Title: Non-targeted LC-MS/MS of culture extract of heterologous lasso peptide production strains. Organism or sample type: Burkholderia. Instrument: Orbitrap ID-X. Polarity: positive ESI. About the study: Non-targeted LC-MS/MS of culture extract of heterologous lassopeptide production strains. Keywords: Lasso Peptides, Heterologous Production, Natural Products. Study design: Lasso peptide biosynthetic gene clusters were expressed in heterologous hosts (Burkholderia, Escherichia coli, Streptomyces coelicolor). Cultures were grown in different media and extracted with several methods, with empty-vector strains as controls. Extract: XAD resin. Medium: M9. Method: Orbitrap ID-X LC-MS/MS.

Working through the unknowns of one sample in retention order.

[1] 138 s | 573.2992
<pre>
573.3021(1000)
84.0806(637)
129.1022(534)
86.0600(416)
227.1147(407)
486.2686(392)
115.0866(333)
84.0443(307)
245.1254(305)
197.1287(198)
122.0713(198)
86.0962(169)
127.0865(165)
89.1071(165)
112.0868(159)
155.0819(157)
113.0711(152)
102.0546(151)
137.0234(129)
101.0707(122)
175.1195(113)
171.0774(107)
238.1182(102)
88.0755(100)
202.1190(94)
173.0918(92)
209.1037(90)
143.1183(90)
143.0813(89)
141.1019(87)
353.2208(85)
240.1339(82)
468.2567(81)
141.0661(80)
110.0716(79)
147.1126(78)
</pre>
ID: Small ions: 173.0918 C7H13N2O3+, 147.1126 C6H15N2O2+, 143.1183 C7H15N2O+, 143.0813 C6H11N2O2+, 141.1019 C7H13N2O+, 141.0661 C6H9N2O2+, 129.1022 C6H13N2O+, 127.0865 C6H11N2O+, 122.0713 C6H8N3+, 115.0866 C5H11N2O+, 113.0711 C5H9N2O+, 112.0868 C5H10N3+, 110.0716 C5H8N3+, 102.0546 C4H8NO2+, 101.0707 C4H9N2O+, 89.1071 C4H13N2+, 88.0755 C4H10NO+, 86.0962 C5H12N+, 86.0600 C4H8NO+, 84.0806 C5H10N+, 84.0443 C4H6NO+.

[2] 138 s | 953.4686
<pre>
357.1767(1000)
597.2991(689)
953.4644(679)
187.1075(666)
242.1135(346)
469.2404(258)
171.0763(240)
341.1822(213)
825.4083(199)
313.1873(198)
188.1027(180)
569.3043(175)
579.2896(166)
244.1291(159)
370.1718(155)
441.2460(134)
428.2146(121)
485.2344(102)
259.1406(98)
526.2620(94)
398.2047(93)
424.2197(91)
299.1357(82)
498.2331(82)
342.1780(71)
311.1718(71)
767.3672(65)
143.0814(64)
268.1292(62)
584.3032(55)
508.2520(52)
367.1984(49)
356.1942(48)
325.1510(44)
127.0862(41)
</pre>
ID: Small ions: 171.0763 C7H11N2O3+, 143.0814 C6H11N2O2+.

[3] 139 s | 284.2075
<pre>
89.0596(1000) <C4H9O2+>
133.0860(410)
84.0807(327)
85.0840(192)
239.1497(158)
137.0235(143)
138.0269(141)
130.0863(67)
131.0897(60)
</pre>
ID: Tentative composition C12H30NO6+. Likely class: Organooxygen compounds. A better scan would help confirm this.

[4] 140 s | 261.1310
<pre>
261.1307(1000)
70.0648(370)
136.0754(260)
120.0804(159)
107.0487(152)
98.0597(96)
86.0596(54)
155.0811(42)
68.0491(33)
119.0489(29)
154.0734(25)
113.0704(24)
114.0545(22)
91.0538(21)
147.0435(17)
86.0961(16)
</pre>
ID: Small ions: 155.0811 C7H11N2O2+, 136.0754 C8H10NO+, 120.0804 C8H10N+, 114.0545 C5H8NO2+, 113.0704 C5H9N2O+, 107.0487 C7H7O+, 98.0597 C5H8NO+, 91.0538 C7H7+, 86.0596 C4H8NO+, 70.0648 C4H8N+, 68.0491 C4H6N+. Formula candidates: C8H17N6O4+, score 0.29.

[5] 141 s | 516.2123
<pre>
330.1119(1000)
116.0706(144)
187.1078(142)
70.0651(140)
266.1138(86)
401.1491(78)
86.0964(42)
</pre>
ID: Small ions: 116.0706 C5H10NO2+, 70.0651 C4H8N+.

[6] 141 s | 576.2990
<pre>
576.2972(1000) <C26H43N5NaO8+ (precursor)>
215.1392(865) <C10H19N2O3+>
86.0963(858) <C5H12N+>
202.1915(808) <C10H24N3O+>
296.0883(725)
89.1072(606) <C4H13N2+>
278.0777(457)
289.2240(437)
229.1184(381) <C10H17N2O4+>
217.0822(373) <C8H13N2O5+>
243.1343(360) <C11H19N2O4+>
227.0664(301) <C9H11N2O5+>
86.0599(297) <C4H8NO+>
201.1235(277) <C9H17N2O3+>
209.0559(273) <C9H9N2O4+>
217.1337(256) <C13H17N2O+>
218.1369(230) <C9H17N5Na+>
314.0985(216) <C12H16N3O7+>
120.0806(211) <C8H10N+>
185.1650(210) <C10H21N2O+>
84.0807(207) <C5H10N+>
357.1037(204) <C13H17N4O8+>
429.2175(198)
84.0443(196) <C4H6NO+>
270.0726(188)
199.0714(177) <C8H11N2O4+>
268.0931(173) <C11H14N3O5+>
331.1614(172) <C13H23N4O6+>
173.1285(164) <C8H17N2O2+>
515.2817(162)
226.1193(152)
286.1041(149)
197.1286(148) <C10H17N2O2+>
332.1644(142)
245.1289(132)
246.1324(129)
</pre>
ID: Tentative composition C26H43N5NaO8+. This ion alone may not settle the call.

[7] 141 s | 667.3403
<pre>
357.1760(1000)
187.1074(669) <C8H15N2O3+>
240.1340(227) <C11H18N3O3+>
244.1289(124) <C10H18N3O4+>
171.0763(115) <C7H11N2O3+>
127.0863(90) <C6H11N2O+>
86.0598(78) <C4H8NO+>
155.1177(69) <C8H15N2O+>
311.1708(60)
155.0812(50) <C7H11N2O2+>
84.0807(48) <C5H10N+>
183.1126(40) <C9H15N2O2+>
</pre>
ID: Ion C29H47N8O10+, likely [M+H]+ of C29H46N8O10; structure open. A better scan would help confirm this.

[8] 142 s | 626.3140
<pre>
286.1401(1000)
456.2086(654) <C19H30N5O8+>
171.0764(327) <C7H11N2O3+>
189.0869(316) <C7H13N2O4+>
373.1719(200) <C15H25N4O7+>
86.0600(194) <C4H8NO+>
203.1027(155) <C8H15N2O4+>
268.1295(95)
127.0865(86) <C6H11N2O+>
143.0814(82) <C6H11N2O2+>
155.0814(60) <C7H11N2O2+>
343.1611(54) <C14H23N4O6+>
</pre>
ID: Tentative composition C27H44N7O10+.

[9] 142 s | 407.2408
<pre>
122.0711(1000) <C6H8N3+>
116.0704(446) <C5H10NO2+>
173.0921(248) <C7H13N2O3+>
407.2401(98) <C19H31N6O4+ (precursor)>
70.0650(98) <C4H8N+>
286.1766(76) <C13H24N3O4+>
86.0962(43) <C5H12N+>
</pre>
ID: Tentative composition C19H31N6O4+. This ion alone may not settle the call.

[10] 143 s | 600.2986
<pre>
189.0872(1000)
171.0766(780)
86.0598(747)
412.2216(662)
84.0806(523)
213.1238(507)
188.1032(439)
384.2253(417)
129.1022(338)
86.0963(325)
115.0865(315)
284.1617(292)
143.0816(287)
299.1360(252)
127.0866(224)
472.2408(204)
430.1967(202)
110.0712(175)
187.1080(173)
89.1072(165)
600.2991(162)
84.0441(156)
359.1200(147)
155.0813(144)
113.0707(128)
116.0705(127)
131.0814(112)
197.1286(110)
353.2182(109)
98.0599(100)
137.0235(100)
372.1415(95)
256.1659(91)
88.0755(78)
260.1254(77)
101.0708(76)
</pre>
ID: Small ions: 171.0766 C7H11N2O3+, 155.0813 C7H11N2O2+, 143.0816 C6H11N2O2+, 131.0814 C5H11N2O2+, 129.1022 C6H13N2O+, 127.0866 C6H11N2O+, 116.0705 C5H10NO2+, 115.0865 C5H11N2O+, 113.0707 C5H9N2O+, 110.0712 C5H8N3+, 101.0708 C4H9N2O+, 98.0599 C5H8NO+, 89.1072 C4H13N2+, 88.0755 C4H10NO+, 86.0963 C5H12N+, 86.0598 C4H8NO+, 84.0806 C5H10N+, 84.0441 C4H6NO+.

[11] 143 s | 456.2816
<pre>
70.0650(1000) <C4H8N+>
171.0767(519) <C7H11N2O3+>
286.1411(472) <C14H22O6+•>
86.0599(429) <C4H8NO+>
189.0872(410) <C7H13N2O4+>
72.0806(374) <C4H10N+>
86.0963(254) <C5H12N+>
143.0816(219) <C6H11N2O2+>
84.0806(218) <C5H10N+>
129.1022(207) <C6H13N2O+>
147.1129(164) <C6H15N2O2+>
127.0865(145) <C6H11N2O+>
130.0862(114) <C6H12NO2+>
155.0816(95) <C7H11N2O2+>
84.0442(83) <C4H6NO+>
115.0865(81) <C5H11N2O+>
101.0709(62) <C4H9N2O+>
110.0713(59) <C5H8N3+>
268.1332(55)
456.2760(52) <C21H38N5O6+ (precursor)>
183.1133(52) <C9H15N2O2+>
68.0492(49) <C4H6N+>
246.1817(46) <C11H24N3O3+>
122.0714(44) <C6H8N3+>
</pre>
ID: Tentative composition C21H38N5O6+.

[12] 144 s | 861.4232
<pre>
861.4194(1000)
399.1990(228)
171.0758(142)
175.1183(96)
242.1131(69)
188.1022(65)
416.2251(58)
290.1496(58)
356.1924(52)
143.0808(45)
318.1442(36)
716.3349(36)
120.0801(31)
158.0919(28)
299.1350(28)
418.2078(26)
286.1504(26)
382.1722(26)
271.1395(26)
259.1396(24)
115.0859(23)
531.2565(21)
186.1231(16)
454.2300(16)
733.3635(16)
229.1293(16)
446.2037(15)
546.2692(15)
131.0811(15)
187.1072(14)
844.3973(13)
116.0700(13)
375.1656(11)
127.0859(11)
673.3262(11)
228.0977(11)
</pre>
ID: Small ions: 171.0758 C7H11N2O3+, 158.0919 C6H12N3O2+, 131.0811 C5H11N2O2+, 116.0700 C5H10NO2+.

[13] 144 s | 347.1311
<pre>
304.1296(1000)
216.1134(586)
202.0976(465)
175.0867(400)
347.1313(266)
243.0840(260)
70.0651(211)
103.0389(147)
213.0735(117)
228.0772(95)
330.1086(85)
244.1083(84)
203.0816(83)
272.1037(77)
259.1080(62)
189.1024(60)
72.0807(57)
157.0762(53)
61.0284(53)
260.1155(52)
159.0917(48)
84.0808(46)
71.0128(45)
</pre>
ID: Small ions: 157.0762 C10H9N2+, 103.0389 C4H7O3+, 72.0807 C4H10N+, 70.0651 C4H8N+, 61.0284 C2H5O2+.

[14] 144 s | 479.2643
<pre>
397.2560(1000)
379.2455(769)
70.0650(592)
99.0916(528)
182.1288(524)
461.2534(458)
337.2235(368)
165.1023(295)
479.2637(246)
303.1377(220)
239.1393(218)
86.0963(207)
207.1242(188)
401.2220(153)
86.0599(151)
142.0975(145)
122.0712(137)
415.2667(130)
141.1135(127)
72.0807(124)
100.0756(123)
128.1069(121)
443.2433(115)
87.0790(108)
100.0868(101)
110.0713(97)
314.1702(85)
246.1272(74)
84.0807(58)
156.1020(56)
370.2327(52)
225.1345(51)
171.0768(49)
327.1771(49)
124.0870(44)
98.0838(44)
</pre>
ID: Precursor loses H2O to 461.2534, 2 H2O to 443.2433. Small ions: 165.1023 C9H13N2O+, 156.1020 C8H14NO2+, 142.0975 C6H12N3O+, 141.1135 C6H13N4+, 128.1069 C7H14NO+, 122.0712 C6H8N3+, 110.0713 C5H8N3+, 100.0868 C4H10N3+, 100.0756 C5H10NO+, 99.0916 C5H11N2+, 86.0963 C5H12N+, 86.0599 C4H8NO+, 84.0807 C5H10N+, 72.0807 C4H10N+, 70.0650 C4H8N+.

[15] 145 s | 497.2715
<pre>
70.0652(1000) <C4H8N+>
127.0866(570) <C6H11N2O+>
295.1403(499) <C13H19N4O4+>
187.1079(398) <C8H15N2O3+>
244.1293(294) <C10H18N3O4+>
155.0815(277) <C7H11N2O2+>
86.0964(158) <C5H12N+>
238.1188(154) <C11H16N3O3+>
380.2291(152) <C18H30N5O4+>
86.0600(127) <C4H8NO+>
72.0808(125) <C4H10N+>
408.2239(104) <C19H30N5O5+>
266.1503(102) <C13H20N3O3+>
497.2705(102) <C22H37N6O7+ (precursor)>
210.1238(100) <C10H16N3O2+>
283.1767(87) <C13H23N4O3+>
311.1716(81) <C14H23N4O4+>
167.0816(76) <C8H11N2O2+>
84.0808(74) <C5H10N+>
113.0710(68) <C5H9N2O+>
236.1396(64) <C12H18N3O2+>
122.0714(63) <C6H8N3+>
110.0714(61) <C5H8N3+>
139.0868(60) <C7H11N2O+>
169.1339(58) <C9H17N2O+>
254.1506(54) <C12H20N3O3+>
84.0445(54) <C4H6NO+>
180.0770(50) <C8H10N3O2+>
129.1022(49) <C6H13N2O+>
111.0916(47) <C6H11N2+>
152.0822(47) <C7H10N3O+>
101.0709(47) <C4H9N2O+>
278.1134(43) <C13H16N3O4+>
175.1191(42) <C6H15N4O2+>
</pre>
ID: Tentative composition C22H37N6O7+. This ion alone may not settle the call.

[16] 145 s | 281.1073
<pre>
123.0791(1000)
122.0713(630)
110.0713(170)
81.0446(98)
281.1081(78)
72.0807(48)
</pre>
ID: Small ions: 122.0713 C6H8N3+, 110.0713 C5H8N3+, 81.0446 C4H5N2+. Formula candidates: C12H17N4O2S+, score 0.46.
